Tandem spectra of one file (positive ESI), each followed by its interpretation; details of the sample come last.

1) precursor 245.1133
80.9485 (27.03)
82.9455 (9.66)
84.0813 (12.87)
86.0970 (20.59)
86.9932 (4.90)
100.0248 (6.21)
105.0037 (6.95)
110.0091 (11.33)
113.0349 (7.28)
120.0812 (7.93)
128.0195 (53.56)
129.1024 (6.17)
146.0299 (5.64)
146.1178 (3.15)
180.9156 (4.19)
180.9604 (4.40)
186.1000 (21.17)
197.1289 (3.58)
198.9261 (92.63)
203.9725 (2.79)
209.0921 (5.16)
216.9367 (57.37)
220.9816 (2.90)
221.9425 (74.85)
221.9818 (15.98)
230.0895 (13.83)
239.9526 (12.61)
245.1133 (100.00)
[M+H]+ of C10H16N2O5, probably palythine, COC1C(=N)CC(O)(CO)CC1=NCC(=O)O. Some main peaks are unassigned, so the spectrum may be mixed. Eluted at 51 s.

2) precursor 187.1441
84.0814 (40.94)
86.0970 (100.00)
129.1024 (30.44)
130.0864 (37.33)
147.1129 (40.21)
C9H19N2O2+; most likely C9H18N2O2 as [M+H]+. No structure assigned. Likely class: Carboxylic acids and derivatives. Eluted at 68 s.
Annotated peaks: 84.0814: C5H10N+; 86.0970: C5H12N+; 129.1024: C6H13N2O+; 130.0864: C6H12NO2+; 147.1129: C6H15N2O2+

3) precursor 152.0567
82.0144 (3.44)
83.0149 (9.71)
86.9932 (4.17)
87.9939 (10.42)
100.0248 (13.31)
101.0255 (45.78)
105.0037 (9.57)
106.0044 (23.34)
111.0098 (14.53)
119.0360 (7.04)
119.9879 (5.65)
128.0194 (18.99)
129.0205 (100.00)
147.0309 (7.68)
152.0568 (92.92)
Ion formula C5H6N5O+; adduct and structure open. Some main peaks are unassigned, so the spectrum may be mixed. Eluted at 50 s.

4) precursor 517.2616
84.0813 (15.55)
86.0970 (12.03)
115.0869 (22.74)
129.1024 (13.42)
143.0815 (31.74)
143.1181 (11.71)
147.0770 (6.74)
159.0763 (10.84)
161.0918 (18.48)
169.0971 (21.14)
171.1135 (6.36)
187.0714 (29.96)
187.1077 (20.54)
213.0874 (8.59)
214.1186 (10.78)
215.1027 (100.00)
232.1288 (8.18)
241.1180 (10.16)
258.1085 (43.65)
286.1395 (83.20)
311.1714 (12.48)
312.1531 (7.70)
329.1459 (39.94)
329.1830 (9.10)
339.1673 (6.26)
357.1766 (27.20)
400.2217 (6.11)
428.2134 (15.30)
Tentative composition C21H37N6O9+. This spectrum alone may not be enough to confirm it. Eluted at 85 s.
Annotated peaks: 84.0813: C5H10N+; 86.0970: C5H12N+; 115.0869: C5H11N2O+; 129.1024: C6H13N2O+; 143.0815: C6H11N2O2+; 143.1181: C7H15N2O+; 147.0770: C5H11N2O3+; 159.0763: C6H11N2O3+; 161.0918: C6H13N2O3+; 169.0971: C8H13N2O2+; 171.1135: C8H15N2O2+; 187.0714: C7H11N2O4+; 187.1077: C8H15N2O3+; 213.0874: C9H13N2O4+; 214.1186: C9H16N3O3+; 215.1027: C9H15N2O4+; 232.1288: C9H18N3O4+; 241.1180: C11H17N2O4+; 258.1085: C10H16N3O5+; 286.1395: C12H20N3O5+; 329.1459: C13H21N4O6+; 329.1830: C14H25N4O5+; 339.1673: C15H23N4O5+; 357.1766: C15H25N4O6+; 428.2134: C18H30N5O7+

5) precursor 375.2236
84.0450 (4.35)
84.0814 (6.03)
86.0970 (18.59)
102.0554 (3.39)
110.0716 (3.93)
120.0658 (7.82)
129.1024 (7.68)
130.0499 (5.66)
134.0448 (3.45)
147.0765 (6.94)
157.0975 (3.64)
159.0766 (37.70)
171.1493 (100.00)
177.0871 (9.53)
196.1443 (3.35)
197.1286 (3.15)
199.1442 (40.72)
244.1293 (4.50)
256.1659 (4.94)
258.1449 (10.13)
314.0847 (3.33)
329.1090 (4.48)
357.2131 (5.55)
C16H31N4O6+; most likely C16H30N4O6 as [M+H]+. No structure assigned. Likely class: Polypeptides. Eluted at 71 s.
Annotated peaks: 84.0450: C4H6NO+; 84.0814: C5H10N+; 86.0970: C5H12N+; 120.0658: C4H10NO3+; 129.1024: C6H13N2O+; 130.0499: C5H8NO3+; 147.0765: C5H11N2O3+; 159.0766: C6H11N2O3+; 171.1493: C9H19N2O+; 177.0871: C6H13N2O4+; 199.1442: C10H19N2O2+; 244.1293: C10H18N3O4+; 256.1659: C12H22N3O3+; 258.1449: C11H20N3O4+; 357.2131: C16H29N4O5+

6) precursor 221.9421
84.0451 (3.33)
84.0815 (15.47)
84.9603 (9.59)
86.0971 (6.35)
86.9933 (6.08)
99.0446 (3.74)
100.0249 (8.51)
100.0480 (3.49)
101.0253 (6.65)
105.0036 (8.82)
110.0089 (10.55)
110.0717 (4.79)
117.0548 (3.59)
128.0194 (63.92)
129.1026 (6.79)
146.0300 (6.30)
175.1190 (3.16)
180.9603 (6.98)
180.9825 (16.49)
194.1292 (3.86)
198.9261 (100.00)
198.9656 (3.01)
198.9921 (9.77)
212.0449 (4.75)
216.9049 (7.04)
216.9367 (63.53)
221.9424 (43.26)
Reads as metal adduct ion. Eluted at 51 s.

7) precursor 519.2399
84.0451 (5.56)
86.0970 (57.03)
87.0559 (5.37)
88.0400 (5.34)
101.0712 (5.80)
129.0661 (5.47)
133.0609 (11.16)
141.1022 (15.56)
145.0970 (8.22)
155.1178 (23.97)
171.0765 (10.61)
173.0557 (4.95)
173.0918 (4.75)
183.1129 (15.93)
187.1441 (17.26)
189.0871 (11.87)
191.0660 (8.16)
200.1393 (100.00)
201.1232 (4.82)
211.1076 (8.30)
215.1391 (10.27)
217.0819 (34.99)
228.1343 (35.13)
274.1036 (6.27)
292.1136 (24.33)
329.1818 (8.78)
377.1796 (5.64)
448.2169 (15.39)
Low-mass fragments fit 171.0765 C7H11N2O3+, 155.1178 C8H15N2O+, 145.0970 C6H13N2O2+, 141.1022 C7H13N2O+, 129.0661 C5H9N2O2+, 101.0712 C4H9N2O+, 87.0559 C3H7N2O+, 86.0970 C5H12N+. Commonly read as 86.0970 (leucine or isoleucine immonium), though other structures fit. Formula candidates: C20H35N6O10+, score 0.09. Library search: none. Eluted at 101 s.

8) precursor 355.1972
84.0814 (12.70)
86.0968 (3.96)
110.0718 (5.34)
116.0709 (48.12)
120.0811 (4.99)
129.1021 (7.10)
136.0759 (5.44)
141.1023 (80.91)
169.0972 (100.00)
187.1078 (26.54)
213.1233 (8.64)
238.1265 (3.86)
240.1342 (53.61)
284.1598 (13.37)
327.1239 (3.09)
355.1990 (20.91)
Tentatively CC(N)C(=O)N1CCCC1C(=O)NC(C)C(=O)N1CCCC1C(=O)O or a related isomer (C16H26N4O5, [M+H]+). Likely class: Polypeptides. Eluted at 79 s.
Annotated peaks: 84.0814: C5H10N+; 110.0718: C5H8N3+; 116.0709: C5H10NO2+; 120.0811: C8H10N+; 129.1021: C6H13N2O+; 136.0759: C8H10NO+; 141.1023: C7H13N2O+; 169.0972: C8H13N2O2+; 187.1078: C8H15N2O3+; 213.1233: C10H17N2O3+; 240.1342: C11H18N3O3+; 355.1990: C16H27N4O5+ (precursor)

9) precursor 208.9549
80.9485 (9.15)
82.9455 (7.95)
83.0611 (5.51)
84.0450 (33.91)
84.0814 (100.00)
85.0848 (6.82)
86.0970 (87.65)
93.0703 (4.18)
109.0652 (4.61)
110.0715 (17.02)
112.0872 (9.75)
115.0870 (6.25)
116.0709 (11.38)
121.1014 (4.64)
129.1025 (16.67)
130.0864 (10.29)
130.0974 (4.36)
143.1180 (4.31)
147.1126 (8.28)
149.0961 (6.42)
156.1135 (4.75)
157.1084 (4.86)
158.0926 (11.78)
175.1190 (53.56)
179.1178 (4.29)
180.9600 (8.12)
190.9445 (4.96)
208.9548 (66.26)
Reads as inorganic or metal-containing ion. This scan alone may not settle the call. Eluted at 51 s.

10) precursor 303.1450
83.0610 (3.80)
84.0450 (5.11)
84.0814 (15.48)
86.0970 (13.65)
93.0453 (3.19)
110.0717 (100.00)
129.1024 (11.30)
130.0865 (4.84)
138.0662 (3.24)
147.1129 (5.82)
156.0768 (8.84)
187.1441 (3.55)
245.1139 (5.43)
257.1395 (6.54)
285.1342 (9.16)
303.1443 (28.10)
Tentatively Histidinyl-Phenylalanine, NC(Cc1cnc[nH]1)C(=O)NC(Cc1ccccc1)C(=O)O or a related isomer (C15H18N4O3, [M+H]+). Likely class: Carboxylic acids and derivatives. Eluted at 65 s.
Structure candidates for C15H18N4O3 [M+H]+, most likely first: Histidinyl-Phenylalanine, NC(Cc1cnc[nH]1)C(=O)NC(Cc1ccccc1)C(=O)O (34%); Phe-his, NC(Cc1ccccc1)C(=O)NC(Cc1cnc[nH]1)C(=O)O (5%); something else (61%)
Annotated peaks: 84.0450: C4H6NO+; 84.0814: C5H10N+; 86.0970: C5H12N+; 110.0717: C5H8N3+; 129.1024: C6H13N2O+; 130.0865: C6H12NO2+; 156.0768: C6H10N3O2+; 257.1395: C14H17N4O+; 285.1342: C15H17N4O2+; 303.1443: C15H19N4O3+ (precursor)

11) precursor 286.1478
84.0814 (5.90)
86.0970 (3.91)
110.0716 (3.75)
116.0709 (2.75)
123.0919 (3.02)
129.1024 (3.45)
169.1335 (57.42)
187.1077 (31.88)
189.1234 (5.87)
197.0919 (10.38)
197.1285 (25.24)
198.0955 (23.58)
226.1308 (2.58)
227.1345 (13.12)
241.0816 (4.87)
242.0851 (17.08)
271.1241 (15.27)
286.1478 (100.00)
[M+H]+ of C13H20N2O5, probably Palythene, CC=CNC1=C(OC)C(=NCC(=O)O)CC(O)(CO)C1. Likely class: Carboxylic acids and derivatives. The selected precursor is its M+1 isotope peak. Eluted at 61 s.

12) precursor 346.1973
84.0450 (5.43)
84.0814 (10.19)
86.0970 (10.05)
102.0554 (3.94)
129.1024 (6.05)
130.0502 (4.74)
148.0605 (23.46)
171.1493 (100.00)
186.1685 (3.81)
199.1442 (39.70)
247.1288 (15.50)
Tentatively Val-Val-Glu, CC(C)C(N)C(=O)NC(C(=O)NC(CCC(=O)O)C(=O)O)C(C)C or a related isomer (C15H27N3O6, [M+H]+). Likely class: Polypeptides. Eluted at 65 s.
Structure candidates for C15H27N3O6 [M+H]+, most likely first: Val-Val-Glu, CC(C)C(N)C(=O)NC(C(=O)NC(CCC(=O)O)C(=O)O)C(C)C (53%); something else (47%)
Annotated peaks: 84.0450: C4H6NO+; 84.0814: C5H10N+; 86.0970: C5H12N+; 129.1024: C6H13N2O+; 130.0502: C5H8NO3+; 148.0605: C5H10NO4+; 171.1493: C9H19N2O+; 199.1442: C10H19N2O2+; 247.1288: C10H19N2O5+

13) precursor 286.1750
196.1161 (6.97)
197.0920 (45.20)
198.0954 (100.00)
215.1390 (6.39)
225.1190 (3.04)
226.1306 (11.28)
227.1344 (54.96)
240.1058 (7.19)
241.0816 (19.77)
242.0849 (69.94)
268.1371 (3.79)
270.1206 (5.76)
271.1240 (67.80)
Tentative composition C13H24N3O4+. This scan alone may not settle the call. Eluted at 81 s.

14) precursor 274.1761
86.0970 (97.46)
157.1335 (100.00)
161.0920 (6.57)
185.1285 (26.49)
C12H24N3O4+; most likely C12H23N3O4 as [M+H]+. No structure assigned. Likely class: Polypeptides. Eluted at 91 s.
Structure candidates for C12H23N3O4 [M+H]+, most likely first: Ile-Ala-Ala, CCC(C)C(N)C(=O)NC(C)C(=O)NC(C)C(=O)O (13%); Leu-Ala-Ala, CC(C)CC(N)C(=O)NC(C)C(=O)NC(C)C(=O)O (7%); Ala-Ile-Ala, CCC(C)C(NC(=O)C(C)N)C(=O)NC(C)C(=O)O (5%); Ala-Leu-Ala, CC(C)CC(NC(=O)C(C)N)C(=O)NC(C)C(=O)O (3%); something else (72%)
Annotated peaks: 86.0970: C5H12N+; 157.1335: C8H17N2O+; 161.0920: C6H13N2O3+; 185.1285: C9H17N2O2+

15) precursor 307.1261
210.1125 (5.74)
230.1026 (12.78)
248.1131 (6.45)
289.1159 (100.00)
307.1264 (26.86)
C13H20N2NaO5+; most likely C13H20N2O5 as [M+Na]+. No structure assigned. Eluted at 79 s.
Structure candidates for C13H20N2O5 [M+Na]+, most likely first: Palythene, CC=CNC1=C(OC)C(=NCC(=O)O)CC(O)(CO)C1 (19%); COC1=C(NCC(=O)O)CCCCCC1=NCC(=O)O (5%); something else (76%)
Annotated peaks: 210.1125: C11H16NO3+; 230.1026: C10H16NO5+; 289.1159: C13H18N2NaO4+; 307.1264: C13H20N2NaO5+ (precursor)

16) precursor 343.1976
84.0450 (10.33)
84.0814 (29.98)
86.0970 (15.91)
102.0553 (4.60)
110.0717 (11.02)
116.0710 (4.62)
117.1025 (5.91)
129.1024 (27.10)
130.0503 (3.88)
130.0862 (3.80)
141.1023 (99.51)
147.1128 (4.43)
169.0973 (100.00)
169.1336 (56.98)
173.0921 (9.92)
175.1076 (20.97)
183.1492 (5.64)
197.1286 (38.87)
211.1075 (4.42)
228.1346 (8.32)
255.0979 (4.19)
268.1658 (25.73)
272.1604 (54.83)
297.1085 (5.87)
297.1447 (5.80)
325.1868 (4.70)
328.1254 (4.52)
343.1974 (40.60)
Tentative composition C15H27N4O5+. Eluted at 68 s.
Annotated peaks: 84.0450: C4H6NO+; 84.0814: C5H10N+; 86.0970: C5H12N+; 102.0553: C4H8NO2+; 110.0717: C5H8N3+; 116.0710: C5H10NO2+; 117.1025: C5H13N2O+; 129.1024: C6H13N2O+; 141.1023: C7H13N2O+; 147.1128: C6H15N2O2+; 169.0973: C8H13N2O2+; 169.1336: C9H17N2O+; 173.0921: C7H13N2O3+; 175.1076: C7H15N2O3+; 183.1492: C10H19N2O+; 197.1286: C10H17N2O2+; 211.1075: C10H15N2O3+; 228.1346: C10H18N3O3+; 255.0979: C11H15N2O5+; 268.1658: C13H22N3O3+; 272.1604: C12H22N3O4+; 297.1447: C14H21N2O5+; 325.1868: C15H25N4O4+; 343.1974: C15H27N4O5+ (precursor)

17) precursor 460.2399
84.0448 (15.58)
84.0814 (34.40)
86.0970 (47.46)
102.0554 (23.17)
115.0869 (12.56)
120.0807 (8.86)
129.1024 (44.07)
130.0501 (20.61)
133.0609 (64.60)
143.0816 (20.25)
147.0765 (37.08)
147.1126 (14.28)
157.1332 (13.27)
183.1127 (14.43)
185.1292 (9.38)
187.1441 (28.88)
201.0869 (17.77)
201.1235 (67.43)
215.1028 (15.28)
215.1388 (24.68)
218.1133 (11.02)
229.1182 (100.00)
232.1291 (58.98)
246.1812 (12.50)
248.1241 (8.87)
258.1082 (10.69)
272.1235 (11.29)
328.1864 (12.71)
C19H34N5O8+; most likely C19H33N5O8 as [M+H]+. No structure assigned. This scan alone may not settle the call. Eluted at 84 s.
Annotated peaks: 84.0448: C4H6NO+; 84.0814: C5H10N+; 86.0970: C5H12N+; 102.0554: C4H8NO2+; 115.0869: C5H11N2O+; 120.0807: C8H10N+; 129.1024: C6H13N2O+; 130.0501: C5H8NO3+; 133.0609: C4H9N2O3+; 143.0816: C6H11N2O2+; 147.0765: C5H11N2O3+; 147.1126: C6H15N2O2+; 157.1332: C8H17N2O+; 183.1127: C9H15N2O2+; 185.1292: C9H17N2O2+; 187.1441: C9H19N2O2+; 201.0869: C8H13N2O4+; 201.1235: C9H17N2O3+; 215.1028: C9H15N2O4+; 215.1388: C10H19N2O3+; 218.1133: C8H16N3O4+; 229.1182: C10H17N2O4+; 232.1291: C9H18N3O4+; 246.1812: C11H24N3O3+; 248.1241: C9H18N3O5+; 258.1082: C10H16N3O5+; 272.1235: C11H18N3O5+; 328.1864: C15H26N3O5+

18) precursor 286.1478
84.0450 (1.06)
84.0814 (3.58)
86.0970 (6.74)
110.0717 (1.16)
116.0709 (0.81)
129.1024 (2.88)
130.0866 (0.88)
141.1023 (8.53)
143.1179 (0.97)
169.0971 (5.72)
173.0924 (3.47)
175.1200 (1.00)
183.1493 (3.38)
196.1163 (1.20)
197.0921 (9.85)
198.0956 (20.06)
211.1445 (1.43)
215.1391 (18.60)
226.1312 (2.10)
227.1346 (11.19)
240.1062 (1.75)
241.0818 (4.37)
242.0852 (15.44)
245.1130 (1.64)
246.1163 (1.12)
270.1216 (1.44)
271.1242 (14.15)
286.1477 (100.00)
Ion formula C13H21N2O5+; adduct and structure open. Likely class: Carboxylic acids and derivatives. The selected precursor is its M+1 isotope peak. Eluted at 90 s.

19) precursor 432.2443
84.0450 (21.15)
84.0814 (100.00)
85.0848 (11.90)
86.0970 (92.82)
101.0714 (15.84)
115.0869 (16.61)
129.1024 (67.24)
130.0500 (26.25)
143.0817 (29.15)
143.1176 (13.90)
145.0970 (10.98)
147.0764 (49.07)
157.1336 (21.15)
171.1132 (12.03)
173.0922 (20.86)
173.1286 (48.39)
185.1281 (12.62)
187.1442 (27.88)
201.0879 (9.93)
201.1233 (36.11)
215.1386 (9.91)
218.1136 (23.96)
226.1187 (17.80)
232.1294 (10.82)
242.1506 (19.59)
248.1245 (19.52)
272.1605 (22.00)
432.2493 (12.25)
Tentative composition C18H34N5O7+. Eluted at 76 s.
Annotated peaks: 84.0450: C4H6NO+; 84.0814: C5H10N+; 86.0970: C5H12N+; 101.0714: C4H9N2O+; 115.0869: C5H11N2O+; 129.1024: C6H13N2O+; 130.0500: C5H8NO3+; 143.0817: C6H11N2O2+; 143.1176: C7H15N2O+; 145.0970: C6H13N2O2+; 147.0764: C5H11N2O3+; 157.1336: C8H17N2O+; 171.1132: C8H15N2O2+; 173.0922: C7H13N2O3+; 173.1286: C8H17N2O2+; 185.1281: C9H17N2O2+; 187.1442: C9H19N2O2+; 201.0879: C8H13N2O4+; 201.1233: C9H17N2O3+; 215.1386: C10H19N2O3+; 218.1136: C8H16N3O4+; 226.1187: C10H16N3O3+; 232.1294: C9H18N3O4+; 242.1506: C11H20N3O3+; 248.1245: C9H18N3O5+; 272.1605: C12H22N3O4+; 432.2493: C18H34N5O7+ (precursor)

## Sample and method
Study organism: Lingulodinium
MS platform: Q Exactive
Study design: Environmental metabolomics of seawater dissolved organic matter and sea spray aerosol collected during a spring dinoflagellate red tide at a coastal pier. Samples were taken on successive days to follow changes over the bloom.
This injection: method: positive mode; setting: coastal pier, red tide bloom; material: seawater dissolved organic matter (PPL extracted)
Study: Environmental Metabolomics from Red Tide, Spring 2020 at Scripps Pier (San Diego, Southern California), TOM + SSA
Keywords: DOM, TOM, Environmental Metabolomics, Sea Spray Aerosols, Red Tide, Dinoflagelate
